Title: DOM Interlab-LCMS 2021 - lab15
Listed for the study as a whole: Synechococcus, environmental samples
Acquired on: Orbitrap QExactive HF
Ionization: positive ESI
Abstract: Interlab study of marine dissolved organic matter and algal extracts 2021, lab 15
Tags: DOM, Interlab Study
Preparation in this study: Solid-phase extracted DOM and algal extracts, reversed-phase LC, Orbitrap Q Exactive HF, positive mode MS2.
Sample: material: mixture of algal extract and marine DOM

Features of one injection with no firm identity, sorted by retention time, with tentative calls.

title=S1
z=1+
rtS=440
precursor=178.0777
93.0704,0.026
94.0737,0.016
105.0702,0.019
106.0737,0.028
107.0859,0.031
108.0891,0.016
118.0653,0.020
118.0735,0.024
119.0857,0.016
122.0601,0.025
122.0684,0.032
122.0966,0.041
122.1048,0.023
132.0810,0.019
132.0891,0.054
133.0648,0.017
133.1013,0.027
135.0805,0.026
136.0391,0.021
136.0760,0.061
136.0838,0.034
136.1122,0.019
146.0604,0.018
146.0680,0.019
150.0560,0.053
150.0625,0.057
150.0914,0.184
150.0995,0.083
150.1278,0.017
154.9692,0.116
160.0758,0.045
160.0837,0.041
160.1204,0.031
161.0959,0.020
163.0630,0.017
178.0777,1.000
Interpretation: Formula: undetermined. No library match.

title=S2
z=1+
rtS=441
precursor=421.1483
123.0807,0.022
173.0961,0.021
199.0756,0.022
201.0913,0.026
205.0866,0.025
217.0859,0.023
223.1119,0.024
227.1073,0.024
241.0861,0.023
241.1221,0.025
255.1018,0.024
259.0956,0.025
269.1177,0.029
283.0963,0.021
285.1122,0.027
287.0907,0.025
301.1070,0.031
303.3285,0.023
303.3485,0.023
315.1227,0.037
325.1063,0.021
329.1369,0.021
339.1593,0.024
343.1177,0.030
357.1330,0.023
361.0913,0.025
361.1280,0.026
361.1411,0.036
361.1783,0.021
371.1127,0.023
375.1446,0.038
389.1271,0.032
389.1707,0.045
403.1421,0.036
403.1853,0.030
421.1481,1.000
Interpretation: Best ion formula, uncertain: C21H25O9+. This scan alone may not settle the call. (p = 0.69).
Assigned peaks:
421.1481 C21H25O9+ (precursor)
375.1446 C20H23O7+
371.1127 C20H19O7+
343.1177 C19H19O6+
315.1227 C18H19O5+
301.1070 C17H17O5+
285.1122 C17H17O4+
283.0963 C17H15O4+
269.1177 C17H17O3+
255.1018 C16H15O3+
241.1221 C16H17O2+
241.0861 C15H13O3+
227.1073 C15H15O2+
223.1119 C16H15O+
217.0859 C13H13O3+
205.0866 C12H13O3+
201.0913 C13H13O2+
199.0756 C13H11O2+
173.0961 C12H13O+
123.0807 C8H11O+

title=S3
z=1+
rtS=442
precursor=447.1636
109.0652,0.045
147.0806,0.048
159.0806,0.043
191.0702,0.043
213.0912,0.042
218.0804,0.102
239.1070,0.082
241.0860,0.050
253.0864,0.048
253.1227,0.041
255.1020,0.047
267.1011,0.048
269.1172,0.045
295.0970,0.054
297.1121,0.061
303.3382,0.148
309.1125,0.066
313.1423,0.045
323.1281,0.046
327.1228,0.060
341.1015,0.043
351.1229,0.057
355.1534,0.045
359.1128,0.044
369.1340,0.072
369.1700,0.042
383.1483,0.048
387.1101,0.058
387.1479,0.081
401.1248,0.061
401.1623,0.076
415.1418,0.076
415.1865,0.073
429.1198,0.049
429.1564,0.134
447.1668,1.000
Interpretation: Best ion formula, uncertain: C23H27O9+. This scan alone may not settle the call. (p = 0.79).
Assigned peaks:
447.1668 C23H27O9+ (precursor)
429.1564 C23H25O8+
401.1248 C21H21O8+
369.1700 C22H25O5+
369.1340 C21H21O6+
359.1128 C19H19O7+
351.1229 C21H19O5+
327.1228 C19H19O5+
323.1281 C20H19O4+
309.1125 C19H17O4+
297.1121 C18H17O4+
295.0970 C18H15O4+
269.1172 C17H17O3+
255.1020 C16H15O3+
253.1227 C17H17O2+
253.0864 C16H13O3+
241.0860 C15H13O3+
239.1070 C16H15O2+
213.0912 C14H13O2+
191.0702 C11H11O3+
159.0806 C11H11O+
147.0806 C10H11O+
109.0652 C7H9O+

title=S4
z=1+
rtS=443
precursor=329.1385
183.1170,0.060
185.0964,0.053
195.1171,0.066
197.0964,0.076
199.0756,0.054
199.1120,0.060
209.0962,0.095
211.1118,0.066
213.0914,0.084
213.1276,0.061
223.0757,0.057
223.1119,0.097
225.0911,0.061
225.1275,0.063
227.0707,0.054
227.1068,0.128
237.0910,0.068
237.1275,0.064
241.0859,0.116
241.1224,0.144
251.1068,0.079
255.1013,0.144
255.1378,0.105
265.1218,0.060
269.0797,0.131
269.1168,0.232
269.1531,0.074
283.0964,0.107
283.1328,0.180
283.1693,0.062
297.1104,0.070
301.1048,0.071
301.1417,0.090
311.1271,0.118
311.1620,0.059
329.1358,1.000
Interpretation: Mass differences fit CH2O2 to 283.1328, C2H6O to 283.0964, C2H2O3 to 255.1378, C5H8O4 to 197.0964. Formula: undetermined. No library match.

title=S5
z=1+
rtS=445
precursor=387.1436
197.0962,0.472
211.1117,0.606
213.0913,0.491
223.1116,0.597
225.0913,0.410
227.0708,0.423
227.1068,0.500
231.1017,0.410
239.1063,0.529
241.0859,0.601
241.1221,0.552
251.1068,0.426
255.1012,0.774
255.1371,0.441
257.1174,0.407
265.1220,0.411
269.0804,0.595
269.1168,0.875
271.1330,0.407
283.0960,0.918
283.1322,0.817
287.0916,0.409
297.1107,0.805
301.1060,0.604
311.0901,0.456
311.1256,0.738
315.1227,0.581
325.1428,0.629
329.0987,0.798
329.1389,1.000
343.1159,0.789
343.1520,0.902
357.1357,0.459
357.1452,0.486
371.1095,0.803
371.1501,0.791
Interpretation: Best ion formula, uncertain: C21H23O7+. Another ion of the same compound would help confirm this. (p = 0.72).
Assigned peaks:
329.1389 C19H21O5+
315.1227 C18H19O5+
287.0916 C16H15O5+
271.1330 C17H19O3+
265.1220 C18H17O2+
257.1174 C16H17O3+
255.1012 C16H15O3+
251.1068 C17H15O2+
241.1221 C16H17O2+
241.0859 C15H13O3+
239.1063 C16H15O2+
231.1017 C14H15O3+
227.1068 C15H15O2+
227.0708 C14H11O3+
225.0913 C15H13O2+
223.1116 C16H15O+
213.0913 C14H13O2+
211.1117 C15H15O+
197.0962 C14H13O+

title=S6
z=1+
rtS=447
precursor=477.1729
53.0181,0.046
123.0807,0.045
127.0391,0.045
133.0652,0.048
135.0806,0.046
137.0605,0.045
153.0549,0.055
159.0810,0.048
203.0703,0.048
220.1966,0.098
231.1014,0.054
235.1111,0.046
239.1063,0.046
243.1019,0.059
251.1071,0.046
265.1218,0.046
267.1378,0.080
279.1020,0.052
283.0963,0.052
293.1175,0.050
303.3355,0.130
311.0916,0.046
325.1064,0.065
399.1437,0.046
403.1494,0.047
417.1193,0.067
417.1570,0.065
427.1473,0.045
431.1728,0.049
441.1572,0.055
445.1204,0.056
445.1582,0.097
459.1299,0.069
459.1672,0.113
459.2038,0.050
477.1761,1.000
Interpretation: Ion C22H30NaO10+, likely [M+Na]+ of C22H30O10; structure open.

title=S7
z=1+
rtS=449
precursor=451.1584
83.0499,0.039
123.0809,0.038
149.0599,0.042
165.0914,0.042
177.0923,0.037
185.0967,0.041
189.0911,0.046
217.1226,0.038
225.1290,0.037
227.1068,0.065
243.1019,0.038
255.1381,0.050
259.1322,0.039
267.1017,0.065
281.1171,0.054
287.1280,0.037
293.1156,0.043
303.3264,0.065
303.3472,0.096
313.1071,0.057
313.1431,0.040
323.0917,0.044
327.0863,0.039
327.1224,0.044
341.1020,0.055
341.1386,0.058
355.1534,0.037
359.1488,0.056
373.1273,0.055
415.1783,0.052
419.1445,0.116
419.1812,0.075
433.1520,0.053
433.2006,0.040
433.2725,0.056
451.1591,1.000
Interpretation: Best ion formula, uncertain: C22H27O10+. This scan alone may not settle the call. (p = 0.63).
Assigned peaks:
451.1591 C22H27O10+ (precursor)
359.1488 C20H23O6+
341.1386 C20H21O5+
341.1020 C19H17O6+
323.0917 C19H15O5+
313.1071 C18H17O5+
287.1280 C17H19O4+
281.1171 C18H17O3+
267.1017 C17H15O3+
255.1381 C17H19O2+
243.1019 C15H15O3+
227.1068 C15H15O2+
217.1226 C14H17O2+
189.0911 C12H13O2+
185.0967 C13H13O+
177.0923 C11H13O2+
165.0914 C10H13O2+
149.0599 C9H9O2+
123.0809 C8H11O+
83.0499 C5H7O+

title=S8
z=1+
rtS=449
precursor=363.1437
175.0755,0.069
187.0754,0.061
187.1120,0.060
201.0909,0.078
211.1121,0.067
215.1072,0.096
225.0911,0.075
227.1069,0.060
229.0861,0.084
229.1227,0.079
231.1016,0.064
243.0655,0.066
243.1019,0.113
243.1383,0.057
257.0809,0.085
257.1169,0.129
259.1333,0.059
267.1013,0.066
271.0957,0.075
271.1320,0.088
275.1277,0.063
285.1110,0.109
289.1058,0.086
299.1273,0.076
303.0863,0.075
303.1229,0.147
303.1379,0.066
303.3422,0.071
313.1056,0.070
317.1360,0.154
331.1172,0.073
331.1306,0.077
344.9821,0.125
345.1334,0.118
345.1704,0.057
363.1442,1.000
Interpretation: Ion C19H23O7+, likely [M+H]+ of C19H22O7; structure open. (p = 0.87).
Assigned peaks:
363.1442 C19H23O7+ (precursor)
345.1334 C19H21O6+
303.1229 C17H19O5+
303.0863 C16H15O6+
275.1277 C16H19O4+
267.1013 C17H15O3+
259.1333 C16H19O3+
257.1169 C16H17O3+
257.0809 C15H13O4+
243.1383 C16H19O2+
243.1019 C15H15O3+
243.0655 C14H11O4+
231.1016 C14H15O3+
229.1227 C15H17O2+
229.0861 C14H13O3+
227.1069 C15H15O2+
225.0911 C15H13O2+
215.1072 C14H15O2+
211.1121 C15H15O+
201.0909 C13H13O2+
187.1120 C13H15O+
187.0754 C12H11O2+
175.0755 C11H11O2+

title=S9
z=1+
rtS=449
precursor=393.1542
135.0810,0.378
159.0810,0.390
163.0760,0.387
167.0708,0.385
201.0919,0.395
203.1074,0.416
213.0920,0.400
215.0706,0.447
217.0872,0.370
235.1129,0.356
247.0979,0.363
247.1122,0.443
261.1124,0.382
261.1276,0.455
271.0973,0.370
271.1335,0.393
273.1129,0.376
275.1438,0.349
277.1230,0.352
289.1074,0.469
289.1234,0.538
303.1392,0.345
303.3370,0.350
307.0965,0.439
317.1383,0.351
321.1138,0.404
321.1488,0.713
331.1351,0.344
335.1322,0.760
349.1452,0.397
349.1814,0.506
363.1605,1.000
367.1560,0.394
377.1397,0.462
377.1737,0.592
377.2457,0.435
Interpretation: Best ion formula, uncertain: C20H25O8+. (p = 0.54).
Possible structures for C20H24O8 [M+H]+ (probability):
10-epi-Eupatoroxin, C=C1C(=O)OC2C1C(OC(=O)C(C)=CC)CC1(CO1)C1C(O)C3OC3(C)C21O 0.20
not listed 0.80
Assigned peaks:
321.1138 C20H17O4+
317.1383 C18H21O5+
307.0965 C19H15O4+
289.1074 C16H17O5+
277.1230 C19H17O2+
273.1129 C16H17O4+
271.1335 C17H19O3+
271.0973 C16H15O4+
261.1276 C19H17O+
261.1124 C15H17O4+
247.1122 C18H15O+
247.0979 C14H15O4+
235.1129 C17H15O+
217.0872 C13H13O3+
215.0706 C13H11O3+
213.0920 C14H13O2+
203.1074 C13H15O2+
201.0919 C13H13O2+
167.0708 C9H11O3+
163.0760 C10H11O2+
159.0810 C11H11O+
135.0810 C9H11O+

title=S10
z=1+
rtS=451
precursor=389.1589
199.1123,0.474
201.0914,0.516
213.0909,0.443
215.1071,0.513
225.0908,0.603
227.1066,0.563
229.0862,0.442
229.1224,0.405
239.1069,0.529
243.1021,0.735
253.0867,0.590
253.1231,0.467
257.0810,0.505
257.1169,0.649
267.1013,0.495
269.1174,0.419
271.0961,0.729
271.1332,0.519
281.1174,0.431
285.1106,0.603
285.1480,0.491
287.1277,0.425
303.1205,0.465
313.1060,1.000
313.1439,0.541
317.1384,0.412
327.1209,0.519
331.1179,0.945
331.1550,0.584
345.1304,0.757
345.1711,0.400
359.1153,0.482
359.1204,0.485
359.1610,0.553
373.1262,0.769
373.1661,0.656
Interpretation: Reads as metal adduct ion. (p = 0.68)

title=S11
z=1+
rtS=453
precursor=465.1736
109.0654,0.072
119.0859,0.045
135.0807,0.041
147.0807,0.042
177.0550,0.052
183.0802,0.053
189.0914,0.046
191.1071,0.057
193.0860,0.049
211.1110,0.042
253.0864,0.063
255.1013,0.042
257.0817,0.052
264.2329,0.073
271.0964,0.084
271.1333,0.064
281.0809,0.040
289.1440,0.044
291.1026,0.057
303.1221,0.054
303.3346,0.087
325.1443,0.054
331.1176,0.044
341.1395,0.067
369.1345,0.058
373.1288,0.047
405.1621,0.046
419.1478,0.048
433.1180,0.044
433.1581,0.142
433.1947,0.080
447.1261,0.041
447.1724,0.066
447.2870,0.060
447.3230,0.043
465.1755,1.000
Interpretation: Mass differences fit C6H10O5 to 303.1221. Small ions: 135.0807 C9H11O+, 119.0859 C9H11+, 109.0654 C7H9O+. Formula: undetermined. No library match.

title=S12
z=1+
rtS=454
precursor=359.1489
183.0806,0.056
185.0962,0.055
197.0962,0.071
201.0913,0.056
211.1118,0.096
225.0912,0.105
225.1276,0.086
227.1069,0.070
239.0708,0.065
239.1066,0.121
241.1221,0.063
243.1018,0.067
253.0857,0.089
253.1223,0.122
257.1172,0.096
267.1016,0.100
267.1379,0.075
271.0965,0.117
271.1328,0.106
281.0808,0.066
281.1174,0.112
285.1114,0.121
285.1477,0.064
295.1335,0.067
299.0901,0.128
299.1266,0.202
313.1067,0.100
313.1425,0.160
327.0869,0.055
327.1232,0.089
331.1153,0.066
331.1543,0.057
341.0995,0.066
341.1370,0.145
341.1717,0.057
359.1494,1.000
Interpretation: Composition C20H23O6+; not identified further. (p = 1.00).
Assigned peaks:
359.1494 C20H23O6+ (precursor)
331.1543 C19H23O5+
327.1232 C19H19O5+
295.1335 C19H19O3+
281.1174 C18H17O3+
281.0808 C17H13O4+
271.1328 C17H19O3+
271.0965 C16H15O4+
267.1379 C18H19O2+
267.1016 C17H15O3+
257.1172 C16H17O3+
253.1223 C17H17O2+
253.0857 C16H13O3+
243.1018 C15H15O3+
241.1221 C16H17O2+
239.1066 C16H15O2+
239.0708 C15H11O3+
227.1069 C15H15O2+
225.1276 C16H17O+
225.0912 C15H13O2+
211.1118 C15H15O+
201.0913 C13H13O2+
197.0962 C14H13O+
185.0962 C13H13O+
183.0806 C13H11O+

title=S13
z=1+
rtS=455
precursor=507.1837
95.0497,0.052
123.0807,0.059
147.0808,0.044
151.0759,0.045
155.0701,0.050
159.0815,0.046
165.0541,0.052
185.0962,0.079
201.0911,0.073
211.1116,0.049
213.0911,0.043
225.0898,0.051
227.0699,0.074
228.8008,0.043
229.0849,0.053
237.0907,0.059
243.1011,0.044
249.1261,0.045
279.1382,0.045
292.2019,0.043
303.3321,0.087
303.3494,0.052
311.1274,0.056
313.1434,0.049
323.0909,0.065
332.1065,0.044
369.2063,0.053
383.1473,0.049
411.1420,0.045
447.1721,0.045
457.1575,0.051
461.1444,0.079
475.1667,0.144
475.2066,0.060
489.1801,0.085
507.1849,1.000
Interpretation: Best ion formula, uncertain: C23H32NaO11+. This scan alone may not settle the call. (p = 0.74).
Assigned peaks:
507.1849 C23H32NaO11+ (precursor)
461.1444 C21H26NaO10+
383.1473 C20H24NaO6+
313.1434 C19H21O4+
249.1261 C16H18NaO+
237.0907 C16H13O2+
229.0849 C12H14NaO3+
227.0699 C14H11O3+
225.0898 C13H14NaO2+
213.0911 C14H13O2+
211.1116 C15H15O+
201.0911 C13H13O2+
185.0962 C13H13O+
165.0541 C9H9O3+
159.0815 C11H11O+
155.0701 C8H11O3+
151.0759 C9H11O2+
147.0808 C10H11O+
123.0807 C8H11O+
95.0497 C6H7O+

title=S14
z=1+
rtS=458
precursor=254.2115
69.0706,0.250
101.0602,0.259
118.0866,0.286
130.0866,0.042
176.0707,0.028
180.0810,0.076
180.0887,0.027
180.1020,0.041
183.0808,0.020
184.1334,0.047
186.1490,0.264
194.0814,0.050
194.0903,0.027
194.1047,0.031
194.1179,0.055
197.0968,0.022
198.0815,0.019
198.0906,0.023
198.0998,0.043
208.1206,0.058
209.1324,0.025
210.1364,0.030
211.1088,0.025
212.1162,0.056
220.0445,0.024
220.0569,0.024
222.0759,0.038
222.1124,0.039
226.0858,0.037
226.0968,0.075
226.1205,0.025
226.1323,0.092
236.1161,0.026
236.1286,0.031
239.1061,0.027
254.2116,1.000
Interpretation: Best ion formula, uncertain: C15H28NO2+. (p = 0.84).
Assigned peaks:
254.2116 C15H28NO2+ (precursor)
186.1490 C10H20NO2+
184.1334 C10H18NO2+
130.0866 C6H12NO2+
118.0866 C5H12NO2+
101.0602 C5H9O2+
69.0706 C5H9+

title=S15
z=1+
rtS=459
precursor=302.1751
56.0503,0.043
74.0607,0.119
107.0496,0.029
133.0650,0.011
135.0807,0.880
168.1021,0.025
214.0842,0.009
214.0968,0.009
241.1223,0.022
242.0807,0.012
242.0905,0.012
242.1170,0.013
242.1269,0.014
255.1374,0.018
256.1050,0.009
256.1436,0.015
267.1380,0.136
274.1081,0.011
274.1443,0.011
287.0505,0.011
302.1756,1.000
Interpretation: [M+H]+ of C18H23NO3; best candidate, uncertain: 4-[2-[4-(3-amino-2-hydroxypropoxy)phenyl]propan-2-yl]phenol, CC(C)(c1ccc(O)cc1)c1ccc(OCC(O)CN)cc1. (p = 0.60).
Possible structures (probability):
4-[2-[4-(3-amino-2-hydroxypropoxy)phenyl]propan-2-yl]phenol, CC(C)(c1ccc(O)cc1)c1ccc(OCC(O)CN)cc1 as [M+H]+ 0.60
4-[2-[4-(oxiran-2-ylmethoxy)phenyl]propan-2-yl]phenol, CC(C)(c1ccc(O)cc1)c1ccc(OCC2CO2)cc1 as [M+NH4]+ 0.03
not listed 0.37
Assigned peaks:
302.1756 C18H24NO3+ (precursor)
267.1380 C18H19O2+
135.0807 C9H11O+
74.0607 C3H8NO+
56.0503 C3H6N+
